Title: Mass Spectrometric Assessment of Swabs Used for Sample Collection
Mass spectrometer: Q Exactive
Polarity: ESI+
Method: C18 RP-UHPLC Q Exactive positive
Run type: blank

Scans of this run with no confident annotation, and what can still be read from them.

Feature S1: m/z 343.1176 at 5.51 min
149.0601 : 100 = C9H9O2+
95.0856 : 59 = C7H11+
107.0858 : 52 = C8H11+
81.0701 : 32 = C6H9+
173.0949 : 29
105.0337 : 26 = C7H5O+
145.1013 : 25 = C11H13+
93.0699 : 24 = C7H9+
109.0648 : 24 = C7H9O+
69.0704 : 22 = C5H9+
270.1403 : 21
325.2180 : 21
83.0856 : 20 = C6H11+
133.1012 : 20 = C10H13+
Call: Best ion formula, uncertain: C19H19O6+. Another ion of the same compound would help confirm this. Estimated probability 0.77.

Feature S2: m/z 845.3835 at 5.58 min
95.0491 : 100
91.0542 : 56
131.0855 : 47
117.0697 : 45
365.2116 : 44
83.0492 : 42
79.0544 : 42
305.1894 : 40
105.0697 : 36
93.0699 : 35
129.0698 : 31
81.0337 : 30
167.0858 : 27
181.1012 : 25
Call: By mass alone: 131.0855 C10H11+, 129.0698 C10H9+, 117.0697 C9H9+, 105.0697 C8H9+, 93.0699 C7H9+, 91.0542 C7H7+, 83.0492 C5H7O+, 81.0337 C5H5O+, 79.0544 C6H7+.

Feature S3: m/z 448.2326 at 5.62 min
149.0599 : 100 = C9H9O2+
265.1432 : 91 = C15H21O4+
221.1176 : 30 = C13H17O3+
95.0857 : 20 = C7H11+
105.0335 : 19 = C7H5O+
81.0701 : 14 = C6H9+
133.1010 : 12 = C10H13+
239.1284 : 12 = C13H19O4+
107.0856 : 12 = C8H11+
343.1540 : 7 = C20H23O5+
125.0959 : 7 = C8H13O+
109.1014 : 7 = C8H13+
121.0284 : 7 = C7H5O2+
163.0746 : 7 = C10H11O2+
Call: Likely formula C24H30O7 ([M+NH4]+, ion C24H34NO7+). Estimated probability 0.90.

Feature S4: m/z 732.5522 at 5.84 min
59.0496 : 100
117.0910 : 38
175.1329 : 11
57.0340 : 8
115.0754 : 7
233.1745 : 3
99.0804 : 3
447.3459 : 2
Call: Tentative formulas, best first: C40H79NO8P+, score 0.75. Top candidate: [M+H]+ of C40H78NO8P. If C40H79NO8P+: fragments: 175.1329 C9H19O3+, 117.0910 C6H13O2+, 115.0754 C6H11O2+, 59.0496 C3H7O+, 57.0340 C3H5O+.

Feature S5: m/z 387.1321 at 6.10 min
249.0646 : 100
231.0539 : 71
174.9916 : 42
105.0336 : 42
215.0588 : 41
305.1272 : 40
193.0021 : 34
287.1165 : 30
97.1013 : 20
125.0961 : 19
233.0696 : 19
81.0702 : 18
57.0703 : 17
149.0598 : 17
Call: Tentative formulas, best first: C15H23N4O6S+, score 0.09. By mass alone: 125.0961 C8H13O+, 97.1013 C7H13+, 81.0702 C6H9+, 57.0703 C4H9+.

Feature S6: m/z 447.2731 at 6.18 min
81.0701 : 100 = C6H9+
95.0855 : 100 = C7H11+
93.0698 : 82 = C7H9+
121.1011 : 76 = C9H13+
305.1721 : 75
183.0652 : 67 = C9H11O4+
107.0857 : 34 = C8H11+
149.0596 : 34 = C9H9O2+
105.0338 : 33 = C7H5O+
277.1431 : 32 = C16H21O4+
147.1166 : 31 = C11H15+
57.0702 : 28 = C4H9+
119.0856 : 28 = C9H11+
109.1014 : 27 = C8H13+
Call: Best ion formula, uncertain: C26H39O6+. Estimated probability 0.63.

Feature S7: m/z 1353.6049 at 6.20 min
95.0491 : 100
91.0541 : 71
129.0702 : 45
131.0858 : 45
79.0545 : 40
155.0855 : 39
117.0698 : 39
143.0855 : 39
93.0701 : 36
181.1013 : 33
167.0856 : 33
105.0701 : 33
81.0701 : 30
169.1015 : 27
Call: By mass alone: 169.1015 C13H13+, 155.0855 C12H11+, 143.0855 C11H11+, 131.0858 C10H11+, 129.0702 C10H9+, 117.0698 C9H9+, 105.0701 C8H9+, 93.0701 C7H9+, 91.0541 C7H7+, 81.0701 C6H9+, 79.0545 C6H7+.

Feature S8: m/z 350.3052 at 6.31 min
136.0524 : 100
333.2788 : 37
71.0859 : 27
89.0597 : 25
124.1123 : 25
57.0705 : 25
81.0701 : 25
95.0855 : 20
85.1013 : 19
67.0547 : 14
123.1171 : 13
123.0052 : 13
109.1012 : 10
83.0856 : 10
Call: Mass differences fit NH3 to 333.2788. By mass alone: 124.1123 C8H14N+, 123.1171 C9H15+, 109.1012 C8H13+, 95.0855 C7H11+, 89.0597 C4H9O2+, 85.1013 C6H13+, 83.0856 C6H11+, 81.0701 C6H9+, 71.0859 C5H11+, 67.0547 C5H7+, 57.0705 C4H9+.
